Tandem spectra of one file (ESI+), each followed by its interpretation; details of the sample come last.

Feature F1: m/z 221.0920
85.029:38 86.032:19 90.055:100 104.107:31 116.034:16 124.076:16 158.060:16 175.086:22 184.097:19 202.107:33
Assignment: Tentative composition C11H13N2O3+. Eluted at 29 s.
Assigned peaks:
- 175.086: C10H11N2O+ (loss of CH2O2)
- 158.060: C10H8NO+ (loss of CH5NO2)
- 124.076: C7H10NO+ (loss of C4H3NO2)
- 116.034: C4H6NO3+ (loss of C7H7N)
- 90.055: C3H8NO2+ (loss of C8H5NO)
- 85.029: C4H5O2+ (loss of C7H8N2O)

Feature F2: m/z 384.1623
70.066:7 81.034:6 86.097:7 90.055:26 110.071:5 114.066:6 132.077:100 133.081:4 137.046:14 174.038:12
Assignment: Low-mass fragments fit 114.066 C4H8N3O+, 110.071 C5H8N3+, 90.055 C3H8NO2+, 86.097 C5H12N+, 81.034 C5H5O+, 70.066 C4H8N+. Eluted at 29 s.

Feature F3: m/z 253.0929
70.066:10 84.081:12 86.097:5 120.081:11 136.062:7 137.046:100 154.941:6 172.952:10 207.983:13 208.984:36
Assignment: [M+H]+ of C10H12N4O4; a weak lead is Deoxyinosine, O=c1[nH]cnc2c1ncn2C1CC(O)C(CO)O1 or something close to it. Eluted at 29 s.
Possible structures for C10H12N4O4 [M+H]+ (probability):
- 12% Deoxyinosine, O=c1[nH]cnc2c1ncn2C1CC(O)C(CO)O1
- 88% other
Assigned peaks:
- 137.046: C5H5N4O+ (loss of C5H8O3)
- 120.081: C8H10N+ (loss of C2H3N3O4)
- 84.081: C5H10N+ (loss of C5H3N3O4)
- 70.066: C4H8N+ (loss of C6H5N3O4)

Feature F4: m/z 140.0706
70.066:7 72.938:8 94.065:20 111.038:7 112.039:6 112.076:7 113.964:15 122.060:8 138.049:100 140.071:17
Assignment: Tentative composition C7H10NO2+. A better scan would help confirm this. Eluted at 30 s.

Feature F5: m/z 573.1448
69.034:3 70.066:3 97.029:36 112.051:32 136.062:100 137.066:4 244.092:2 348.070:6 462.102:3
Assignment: [M+H]+ of C19H25N8O11P; a weak lead is Nc1ccn(C2OC(CO)C(O)C2OP(=O)(O)OCC2OC(n3cnc4c(N)ncnc43)C(O)C2O)c(=O)n1 or something close to it. Likely class: Pyrimidine nucleotides. Eluted at 30 s.
Possible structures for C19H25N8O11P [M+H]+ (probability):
- 30% Nc1ccn(C2OC(COP(=O)(O)OC3C(CO)OC(n4cnc5c(N)ncnc54)C3O)C(O)C2O)c(=O)n1
- 14% Nc1ccn(C2OC(CO)C(O)C2OP(=O)(O)OCC2OC(n3cnc4c(N)ncnc43)C(O)C2O)c(=O)n1
- 12% CpA, Nc1ccn(C2OC(CO)C(OP(=O)(O)OCC3OC(n4cnc5c(N)ncnc54)C(O)C3O)C2O)c(=O)n1
- 7% Nc1ccn(C2OC(COP(=O)(O)OC3C(O)C(CO)OC3n3cnc4c(N)ncnc43)C(O)C2O)c(=O)n1
- 37% other
Assigned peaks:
- 112.051: C4H6N3O+
- 97.029: C5H5O2+

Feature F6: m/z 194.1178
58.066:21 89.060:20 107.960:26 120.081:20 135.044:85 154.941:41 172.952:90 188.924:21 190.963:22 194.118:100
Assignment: C11H16NO2+; most likely C11H15NO2 as [M+H]+. No structure assigned. Eluted at 31 s.
Assigned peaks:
- 194.118: C11H16NO2+ precursor
- 135.044: C8H7O2+ (loss of C3H9N)
- 120.081: C8H10N+ (loss of C3H6O2)
- 58.066: C3H8N+ (loss of C8H8O2)

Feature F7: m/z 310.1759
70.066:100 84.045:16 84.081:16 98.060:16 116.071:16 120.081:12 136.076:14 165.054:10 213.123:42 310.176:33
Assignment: [M+H]+ of C15H23N3O4; a weak lead is Pro-Pro-Pro, O=C(O)C1CCCN1C(=O)C1CCCN1C(=O)C1CCCN1 or something close to it. Eluted at 31 s.
Possible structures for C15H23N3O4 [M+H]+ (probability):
- 65% Pro-Pro-Pro, O=C(O)C1CCCN1C(=O)C1CCCN1C(=O)C1CCCN1
- 35% other
Assigned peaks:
- 310.176: C15H24N3O4+ precursor
- 213.123: C10H17N2O3+ (loss of C5H7NO)
- 165.054: C9H9O3+ (loss of C6H15N3O)
- 136.076: C8H10NO+ (loss of C7H14N2O3)
- 120.081: C8H10N+ (loss of C7H14N2O4)
- 116.071: C5H10NO2+ (loss of C10H14N2O2)
- 98.060: C5H8NO+
- 84.081: C5H10N+
- 84.045: C4H6NO+
- 70.066: C4H8N+

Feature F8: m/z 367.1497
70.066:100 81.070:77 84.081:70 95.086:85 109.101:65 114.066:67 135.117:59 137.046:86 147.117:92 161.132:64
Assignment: Low-mass fragments fit 161.132 C12H17+, 147.117 C11H15+, 135.117 C10H15+, 114.066 C4H8N3O+, 109.101 C8H13+, 95.086 C7H11+, 84.081 C5H10N+, 81.070 C6H9+, 70.066 C4H8N+. Eluted at 32 s.

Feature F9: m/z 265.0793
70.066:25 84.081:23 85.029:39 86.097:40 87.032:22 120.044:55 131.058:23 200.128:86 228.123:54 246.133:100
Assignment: Tentative composition C10H14N2NaO5+. The call may need more than this one scan. Much of the strong signal is not assigned to this ion. Eluted at 32 s.

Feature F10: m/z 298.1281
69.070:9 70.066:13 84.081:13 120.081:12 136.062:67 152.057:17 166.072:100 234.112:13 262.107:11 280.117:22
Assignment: C14H20NO6+; most likely C14H19NO6 as [M+H]+. No structure assigned. A better scan would help confirm this. Eluted at 33 s.
Possible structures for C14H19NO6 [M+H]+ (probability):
- 16% O=C(O)C(Cc1ccccc1)NCC(=O)C(O)C(O)CO
- 12% O=C(O)C(Cc1ccccc1)NCC1(O)OCC(O)C1O
- 72% other
Assigned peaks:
- 280.117: C14H18NO5+ (loss of H2O)
- 262.107: C14H16NO4+ (loss of 2 H2O)
- 234.112: C13H16NO3+ (loss of CH2O2 + H2O)
- 166.072: C5H12NO5+ (loss of C9H8O)
- 152.057: C4H10NO5+ (loss of C10H10O)
- 120.081: C8H10N+ (loss of C6H10O6)
- 84.081: C5H10N+
- 70.066: C4H8N+
- 69.070: C5H9+

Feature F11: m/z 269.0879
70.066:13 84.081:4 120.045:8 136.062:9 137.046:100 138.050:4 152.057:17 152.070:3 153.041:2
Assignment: [M+H]+ of C10H12N4O5; best candidate, uncertain: Inosine, O=c1nc[nH]c2c1ncn2C1OC(CO)C(O)C1O. Likely class: Purine nucleosides. Eluted at 33 s.
Possible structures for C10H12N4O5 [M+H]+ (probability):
- 68% Inosine, O=c1nc[nH]c2c1ncn2C1OC(CO)C(O)C1O
- 4% Allopurinol riboside, OCC1OC(n2ncc3c(O)ncnc32)C(O)C1O
- 28% other
Assigned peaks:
- 137.046: C5H5N4O+ (loss of C5H8O4)
- 136.062: C4H10NO4+ (loss of C6H3N3O)
- 120.045: C7H6NO+ (loss of C3H7N3O4)
- 70.066: C4H8N+ (loss of C6H5N3O5)

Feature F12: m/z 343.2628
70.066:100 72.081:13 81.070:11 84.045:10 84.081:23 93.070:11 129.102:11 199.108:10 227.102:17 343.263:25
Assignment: Low-mass fragments fit 93.070 C7H9+, 84.081 C5H10N+, 84.045 C4H6NO+, 81.070 C6H9+, 72.081 C4H10N+, 70.066 C4H8N+. Eluted at 33 s.

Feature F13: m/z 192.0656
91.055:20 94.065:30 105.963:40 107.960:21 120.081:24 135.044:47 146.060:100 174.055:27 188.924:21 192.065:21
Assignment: [M+H]+ of C10H9NO3; best candidate, uncertain: 4-anilino-4-oxobut-2-enoic acid, O=C(O)C=CC(=O)Nc1ccccc1. Eluted at 33 s.
Possible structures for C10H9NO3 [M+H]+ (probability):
- 69% 4-anilino-4-oxobut-2-enoic acid, O=C(O)C=CC(=O)Nc1ccccc1
- 31% other
Assigned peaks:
- 192.065: C10H10NO3+ precursor
- 174.055: C10H8NO2+ (loss of H2O)
- 146.060: C9H8NO+ (loss of CH2O2)
- 135.044: C8H7O2+ (loss of C2H3NO)
- 120.081: C8H10N+ (loss of C2O3)
- 94.065: C6H8N+ (loss of C4H2O3)
- 91.055: C7H7+ (loss of C3H3NO3)

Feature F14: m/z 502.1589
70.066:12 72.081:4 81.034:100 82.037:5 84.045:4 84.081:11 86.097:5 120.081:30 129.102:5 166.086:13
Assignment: Low-mass fragments fit 120.081 C8H10N+, 84.081 C5H10N+, 81.034 C5H5O+, 70.066 C4H8N+. Eluted at 34 s.

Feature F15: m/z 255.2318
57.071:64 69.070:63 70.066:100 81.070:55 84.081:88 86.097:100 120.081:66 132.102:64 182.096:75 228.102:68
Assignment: Low-mass fragments fit 81.070 C6H9+, 69.070 C5H9+, 57.071 C4H9+. Eluted at 34 s.

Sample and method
Source: Mus musculus
Mass spectrometer: Q Exactive Plus
Preparation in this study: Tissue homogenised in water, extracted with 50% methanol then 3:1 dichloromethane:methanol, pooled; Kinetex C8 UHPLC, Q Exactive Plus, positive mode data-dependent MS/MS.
Material: oesophagus
Strain: C3H/HeJ
Method: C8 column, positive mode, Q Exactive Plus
Health: acute Chagas disease
Time: 17 days after infection
Treatment: infected, carnitine
Study: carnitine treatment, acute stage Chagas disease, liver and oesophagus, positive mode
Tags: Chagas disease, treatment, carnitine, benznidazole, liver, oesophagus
